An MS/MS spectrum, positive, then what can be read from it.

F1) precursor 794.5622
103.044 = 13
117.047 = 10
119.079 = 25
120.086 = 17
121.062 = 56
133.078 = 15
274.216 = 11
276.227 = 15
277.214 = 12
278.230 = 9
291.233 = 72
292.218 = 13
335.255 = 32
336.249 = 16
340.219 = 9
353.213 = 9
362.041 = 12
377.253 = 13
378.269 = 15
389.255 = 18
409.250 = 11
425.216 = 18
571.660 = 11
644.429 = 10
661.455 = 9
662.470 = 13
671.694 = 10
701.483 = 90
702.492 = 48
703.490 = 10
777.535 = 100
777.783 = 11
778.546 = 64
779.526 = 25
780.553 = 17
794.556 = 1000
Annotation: Losses from the precursor: NH3 to 777.535. By mass alone: 119.079 C4H11N2O2+. RT 27.2 min.

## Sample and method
Source: Bacteria (unidentified marine isolate)
Mass spectrometer: micrOTOF-Q II
Preparation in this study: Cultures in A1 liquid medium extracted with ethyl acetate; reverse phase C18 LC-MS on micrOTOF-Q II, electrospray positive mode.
Study design: Marine bacteria isolates were grown in A1 liquid medium and extracted with ethyl acetate for molecular networking. Isolates are annotated with insecticidal and cytotoxic activity and origin.
Method: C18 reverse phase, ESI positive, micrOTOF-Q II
Medium: A1 liquid medium
Insecticidal activity class: C
Material: bacterial culture extract
Extract: ethyl acetate
Study: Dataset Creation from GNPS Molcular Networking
